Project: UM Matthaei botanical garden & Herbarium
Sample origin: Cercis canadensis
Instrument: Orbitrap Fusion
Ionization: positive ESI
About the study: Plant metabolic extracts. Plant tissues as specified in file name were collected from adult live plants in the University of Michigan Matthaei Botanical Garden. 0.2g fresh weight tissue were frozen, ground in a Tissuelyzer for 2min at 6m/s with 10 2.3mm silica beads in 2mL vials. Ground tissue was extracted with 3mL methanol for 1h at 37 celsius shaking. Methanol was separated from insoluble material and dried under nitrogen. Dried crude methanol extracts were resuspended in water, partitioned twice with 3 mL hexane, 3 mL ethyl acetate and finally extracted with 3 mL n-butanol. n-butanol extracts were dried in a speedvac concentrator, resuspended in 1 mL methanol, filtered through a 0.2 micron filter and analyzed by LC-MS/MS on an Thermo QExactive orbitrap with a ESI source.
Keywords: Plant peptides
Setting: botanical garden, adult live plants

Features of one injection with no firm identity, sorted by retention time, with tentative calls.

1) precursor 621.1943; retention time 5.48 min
193.1230 21
205.0473 999 C6H14KO5+
211.1321 31
426.1285 190
427.1392 28
558.0665 25
580.4899 23
621.1953 405 C28H38KO13+ precursor
Which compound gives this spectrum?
Best ion formula, uncertain: C28H38KO13+. Another ion of the same compound would help confirm this.

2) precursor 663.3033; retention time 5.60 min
353.1148 55 C19H17N2O5+
367.1295 563 C20H19N2O5+
368.1377 50
374.8459 20
385.1389 72
399.1555 80 C21H23N2O6+
458.1723 47 C26H24N3O5+
480.2159 37
508.2083 999 C27H30N3O7+ (loss of C8H13NO2)
526.2162 33
540.2351 372 C28H34N3O8+ (loss of C7H9NO)
599.2491 54
Annotation?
Best ion formula, uncertain: C35H43N4O9+. Another ion of the same compound would help confirm this.

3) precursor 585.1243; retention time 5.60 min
111.0443 38
121.0286 999 C7H5O2+
249.0759 309 C13H13O5+
267.0871 37
319.0450 24
329.0294 50 C16H9O8+
329.1386 29
343.0453 112 C17H11O8+
361.0547 48
447.0906 31
577.3900 22
What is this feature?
Tentatively CC1OC(Oc2c(-c3cc(O)c(O)c(O)c3)oc3cc(O)cc(O)c3c2=O)C(OC(=O)c2ccc(O)cc2)C(O)C1O or a related isomer (C28H24O14, [M+H]+).
Ranked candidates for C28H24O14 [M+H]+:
- CC1OC(Oc2c(-c3cc(O)c(O)c(O)c3)oc3cc(O)cc(O)c3c2=O)C(OC(=O)c2ccc(O)cc2)C(O)C1O: 24%
- not listed: 76%

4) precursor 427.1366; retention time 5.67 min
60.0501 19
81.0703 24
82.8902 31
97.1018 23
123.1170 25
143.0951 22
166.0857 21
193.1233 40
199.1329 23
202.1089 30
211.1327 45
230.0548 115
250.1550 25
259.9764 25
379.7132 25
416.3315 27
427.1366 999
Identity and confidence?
Best ion formula, uncertain: C21H24NaO8+.

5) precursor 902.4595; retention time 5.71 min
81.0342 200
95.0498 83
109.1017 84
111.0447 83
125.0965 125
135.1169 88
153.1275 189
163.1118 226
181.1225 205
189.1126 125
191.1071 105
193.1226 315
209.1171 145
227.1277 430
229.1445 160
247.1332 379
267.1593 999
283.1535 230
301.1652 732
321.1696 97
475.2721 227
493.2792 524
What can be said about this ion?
Low-mass fragments fit 153.1275 C10H17O+, 135.1169 C10H15+, 125.0965 C8H13O+, 111.0447 C6H7O2+, 109.1017 C8H13+, 95.0498 C6H7O+, 81.0342 C5H5O+. No confident formula. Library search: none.

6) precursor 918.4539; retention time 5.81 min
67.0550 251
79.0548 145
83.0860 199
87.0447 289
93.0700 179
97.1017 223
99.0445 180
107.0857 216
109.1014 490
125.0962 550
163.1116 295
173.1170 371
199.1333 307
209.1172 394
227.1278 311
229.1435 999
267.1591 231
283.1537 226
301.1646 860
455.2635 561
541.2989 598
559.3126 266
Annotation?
Low-mass fragments fit 125.0962 C8H13O+, 109.1014 C8H13+, 107.0857 C8H11+, 99.0445 C5H7O2+, 97.1017 C7H13+, 93.0700 C7H9+, 87.0447 C4H7O2+, 83.0860 C6H11+, 79.0548 C6H7+. No confident formula. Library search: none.

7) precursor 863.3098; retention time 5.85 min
175.0368 288 C8H8NaO3+
178.2116 21
203.1013 21
205.0474 515 C9H10NaO4+
425.1573 41 C22H26NaO7+
439.1392 66
453.1511 118 C32H21O3+
455.1706 28
554.7534 26
618.2095 23
635.2172 35 C25H40NaO17+
747.2817 31
863.3091 999 C43H52NaO17+ precursor
Best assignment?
Best ion formula, uncertain: C43H52NaO17+.
Ranked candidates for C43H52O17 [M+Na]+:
- COc1cc(C(O)C(CO)Oc2c(OC)cc(C(O)C(CO)Oc3c(OC)cc(C4OCC5C(c6cc(OC)c(O)c(OC)c6)OCC45)cc3OC)cc2OC)ccc1O: 30%
- 5'-Methoxyhedyotisol A, COc1cc(C(O)C(CO)Oc2c(OC)cc(C3OCC4C(c5cc(OC)c(OC(CO)C(O)c6cc(OC)c(O)c(OC)c6)c(OC)c5)OCC34)cc2OC)ccc1O: 23%
- COc1ccc(C(O)C(CO)Oc2c(OC)cc(C3OCC4C(c5cc(OC)c(OC(CO)C(O)c6cc(OC)c(O)c(OC)c6)c(OC)c5)OCC34)cc2OC)cc1O: 4%
- not listed: 43%

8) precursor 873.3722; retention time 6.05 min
128.9620 39
257.0630 60
267.7920 40
347.0958 139 C12H20NaO10+
347.1436 45 C26H19O+
363.0896 156
405.1374 80 C15H26NaO11+
463.1414 112 C26H23O8+
525.1950 88 C23H34NaO12+
527.2110 57 C23H36NaO12+
535.1624 133
547.2360 182
591.2280 77 C24H40NaO15+
629.2426 208 C27H42NaO15+
659.2523 52
670.0947 55
688.2600 47 C31H44O17+•
701.2737 59
743.3448 171
771.3428 160 C35H56NaO17+ (loss of C4H6O3)
867.7717 45
873.3732 999 C39H62NaO20+ precursor
What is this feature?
Ion C39H62NaO20+, likely [M+Na]+ of C39H62O20; structure open. Another ion of the same compound would help confirm this.

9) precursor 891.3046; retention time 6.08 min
205.0472 999 C9H10NaO4+
336.6862 75
439.1364 135
453.1523 96
666.2249 106
710.3351 35
745.9382 47
800.8440 38
891.2990 326 C44H52NaO18+ precursor
Which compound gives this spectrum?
Ion C44H52NaO18+, likely [M+Na]+ of C44H52O18; structure open.
Ranked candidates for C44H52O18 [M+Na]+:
- COc1cc(C(=O)C(CO)Oc2c(OC)cc(C3OCC4C(c5cc(OC)c(OC(CO)C(O)c6cc(OC)c(O)c(OC)c6)c(OC)c5)OCC34)cc2OC)cc(OC)c1O (in silico): 14%
- COc1cc(C(=O)C(CO)Oc2c(OC)cc(C(O)C(CO)Oc3c(OC)cc(C4OCC5C(c6cc(OC)c(O)c(OC)c6)OCC45)cc3OC)cc2OC)cc(OC)c1O (in silico): 4%
- not listed: 82%

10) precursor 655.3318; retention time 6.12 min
69.0343 220 C4H5O+
81.0341 992 C5H5O+
83.0861 247 C6H11+
85.0290 256 C4H5O2+
95.0496 265 C6H7O+
97.0290 340 C5H5O2+
109.0289 209 C6H5O2+
109.1017 209 C8H13+
119.0860 190 C9H11+
127.0391 251 C6H7O3+
147.1169 263 C11H15+
175.1119 258 C12H15O+
193.1225 999 C12H17O2+
209.1175 208 C12H17O3+
211.1330 912 C12H19O3+
227.1278 288 C12H19O4+
229.1437 317 C12H21O4+
267.1589 394
285.1694 210
421.2589 198 C24H37O6+
493.2807 193 C27H41O8+ (loss of C6H10O5)
655.3324 214 C33H51O13+ precursor
Identity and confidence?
Best ion formula, uncertain: C33H51O13+.

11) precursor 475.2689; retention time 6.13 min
67.0550 79 C5H7+
81.0341 189 C5H5O+
83.0862 73 C6H11+
95.0497 75 C6H7O+
107.0497 91 C7H7O+
109.1015 76 C8H13+
125.0964 84 C8H13O+
153.1275 120 C10H17O+
163.1119 140 C11H15O+
181.1225 91 C11H17O2+
191.1072 75 C12H15O2+
193.1225 217 C12H17O2+
209.1171 113 C12H17O3+
227.1276 189
247.1329 291 C15H19O3+
265.1431 93
267.1590 73
365.2110 109
383.2217 407
401.2321 153
457.2586 238
475.2697 999 C27H39O7+ precursor
Best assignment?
The ion is C27H39O7+.

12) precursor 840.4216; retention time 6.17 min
67.0551 57 C5H7+
81.0341 42 C5H5O+
97.1018 45 C7H13+
107.0857 66 C8H11+
125.0966 56 C8H13O+
135.1169 263 C10H15+
145.1014 44 C11H13+
163.1116 107 C11H15O+
181.1220 133 C11H17O2+
199.1337 64 C11H19O3+
209.1176 71 C12H17O3+
227.1281 83 C12H19O4+
255.1590 999 C14H23O4+
267.1588 90
283.1547 66 C15H23O5+
301.1647 317 C15H25O6+
397.2577 44
409.2598 112 C23H37O6+
447.2752 91 C26H39O6+
463.2698 80 C26H39O7+
464.2769 92
481.2795 816
Identity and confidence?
Best ion formula, uncertain: C38H66NO19+. Another ion of the same compound would help confirm this.

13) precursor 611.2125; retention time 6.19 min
151.0390 135 C8H7O3+
153.0548 741 C8H9O3+
167.0704 196 C9H11O3+
173.0603 68 C11H9O2+
181.0495 455 C9H9O4+
191.0703 116 C11H11O3+
201.0542 93
207.0652 74 C11H11O4+
208.0735 103 C11H12O4+•
219.0658 65 C12H11O4+
225.0755 103
226.0830 67
233.0813 114 C13H13O4+
234.0884 135
245.0806 131
295.0964 146
323.0917 999 C19H15O5+
325.1076 63 C19H17O5+
355.1178 881
367.1185 131 C21H19O6+
385.1287 192 C21H21O7+
611.2135 126 C32H35O12+ precursor
What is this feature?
Ion C32H35O12+, likely [M+H]+ of C32H34O12; structure open.
Ranked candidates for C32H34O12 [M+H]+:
- COc1cc(C(=O)C(CO)Oc2c(OC)cc(C3Oc4c(OC)cc(C=CC=O)cc4C3CO)cc2OC)cc(OC)c1O (in silico): 12%
- not listed: 88%

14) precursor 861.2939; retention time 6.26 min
175.0367 999 C8H8NaO3+
328.3960 21
401.1231 22
439.1367 117 C22H24NaO8+
440.1454 55
441.1544 21
453.1525 228 C23H26NaO8+
467.1709 34
483.1634 78 C24H28NaO9+
635.2103 24
636.2175 66
637.2283 61 C32H38NaO12+
861.2900 297 C43H50NaO17+ precursor
Identity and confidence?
Best ion formula, uncertain: C43H50NaO17+.

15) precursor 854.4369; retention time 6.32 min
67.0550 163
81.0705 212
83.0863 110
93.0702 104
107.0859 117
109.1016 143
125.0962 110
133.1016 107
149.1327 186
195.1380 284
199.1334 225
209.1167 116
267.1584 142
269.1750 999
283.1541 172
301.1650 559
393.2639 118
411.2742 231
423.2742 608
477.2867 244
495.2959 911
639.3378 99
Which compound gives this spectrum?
Low-mass fragments fit 149.1327 C11H17+, 133.1016 C10H13+, 125.0962 C8H13O+, 109.1016 C8H13+, 107.0859 C8H11+, 93.0702 C7H9+, 83.0863 C6H11+, 81.0705 C6H9+. No confident formula. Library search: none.

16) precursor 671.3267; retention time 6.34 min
67.0550 400 C5H7+
69.0342 362 C4H5O+
79.0549 329 C6H7+
81.0341 999 C5H5O+
85.0290 599 C4H5O2+
95.0497 310 C6H7O+
97.0288 433 C5H5O2+
97.1018 310 C7H13+
109.0288 309 C6H5O2+
109.1016 832 C8H13+
125.0964 461 C8H13O+
127.0392 312 C6H7O3+
135.0443 320 C8H7O2+
163.1121 288 C11H15O+
173.0450 283 C7H9O5+
173.1175 429 C9H17O3+
199.1334 331 C11H19O3+
209.1174 492 C12H17O3+
227.1279 455 C12H19O4+
229.1437 720 C12H21O4+
283.1551 498 C15H23O5+
437.2546 411 C24H37O7+
What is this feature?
Best ion formula, uncertain: C33H51O14+.

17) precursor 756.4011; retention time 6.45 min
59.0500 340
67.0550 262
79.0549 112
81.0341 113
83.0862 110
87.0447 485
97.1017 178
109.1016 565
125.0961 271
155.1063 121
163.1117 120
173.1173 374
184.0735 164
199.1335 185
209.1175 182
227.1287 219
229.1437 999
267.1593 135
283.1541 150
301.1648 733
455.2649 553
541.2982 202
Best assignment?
Low-mass fragments fit 173.1173 C9H17O3+, 125.0961 C8H13O+, 109.1016 C8H13+, 97.1017 C7H13+, 87.0447 C4H7O2+, 83.0862 C6H11+, 81.0341 C5H5O+, 79.0549 C6H7+. No confident formula. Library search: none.

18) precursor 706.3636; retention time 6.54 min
81.0341 69 C5H5O+
81.0706 53 C6H9+
93.0704 50 C7H9+
107.0859 53 C8H11+
109.1016 50 C8H13+
123.0809 54 C8H11O+
125.0963 56 C8H13O+
135.1171 75 C10H15+
145.1011 68 C11H13+
153.1277 57 C10H17O+
163.1119 217 C11H15O+
181.1225 66 C11H17O2+
191.1070 60 C12H15O2+
199.1335 57 C11H19O3+
209.1175 141 C12H17O3+
227.1280 175 C12H19O4+
267.1588 65
283.1541 999 C15H23O5+
301.1648 723 C15H25O6+
437.2534 55
475.2689 71
509.2751 594 C27H41O9+ (loss of C6H15NO6)
What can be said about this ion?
A weak lead: MGDG 24:5;O5, C33H52O15, [M+NH4]+.

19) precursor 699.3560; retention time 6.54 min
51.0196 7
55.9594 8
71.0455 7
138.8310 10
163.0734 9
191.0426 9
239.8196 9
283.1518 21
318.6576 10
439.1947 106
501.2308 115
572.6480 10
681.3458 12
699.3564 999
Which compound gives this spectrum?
No confident formula. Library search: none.

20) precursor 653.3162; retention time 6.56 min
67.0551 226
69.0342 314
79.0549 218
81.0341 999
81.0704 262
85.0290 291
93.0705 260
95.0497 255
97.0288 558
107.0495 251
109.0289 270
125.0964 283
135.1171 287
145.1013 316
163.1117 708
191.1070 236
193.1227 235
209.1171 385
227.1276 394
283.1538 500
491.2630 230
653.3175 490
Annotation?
Low-mass fragments fit 145.1013 C11H13+, 135.1171 C10H15+, 125.0964 C8H13O+, 109.0289 C6H5O2+, 107.0495 C7H7O+, 97.0288 C5H5O2+, 95.0497 C6H7O+, 93.0705 C7H9+, 85.0290 C4H5O2+, 81.0704 C6H9+, 81.0341 C5H5O+, 79.0549 C6H7+, 69.0342 C4H5O+. No confident formula. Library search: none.

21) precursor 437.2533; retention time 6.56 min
67.0550 407 C5H7+
79.0548 58 C6H7+
81.0341 85 C5H5O+
81.0706 109 C6H9+
83.0861 87 C6H11+
91.0549 67 C7H7+
93.0703 121 C7H9+
95.0860 76 C7H11+
107.0496 61 C7H7O+
107.0858 68 C8H11+
109.1015 999 C8H13+
119.0859 134 C9H11+
121.1016 72 C9H13+
123.0804 70 C8H11O+
135.1169 173 C10H15+
137.0961 82 C9H13O+
145.1014 142 C11H13+
155.1067 114 C9H15O2+
163.1118 306 C11H15O+
173.1173 374 C9H17O3+
209.1171 106 C12H17O3+
437.2535 774 C24H37O7+ precursor
Annotation?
Best ion formula, uncertain: C24H37O7+.

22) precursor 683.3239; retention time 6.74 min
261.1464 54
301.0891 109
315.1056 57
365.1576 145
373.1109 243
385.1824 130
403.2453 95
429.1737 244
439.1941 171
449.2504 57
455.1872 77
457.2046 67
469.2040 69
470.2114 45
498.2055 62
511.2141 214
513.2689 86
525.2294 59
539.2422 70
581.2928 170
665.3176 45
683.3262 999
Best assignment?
Best ion formula, uncertain: C32H52NaO14+. Another ion of the same compound would help confirm this.
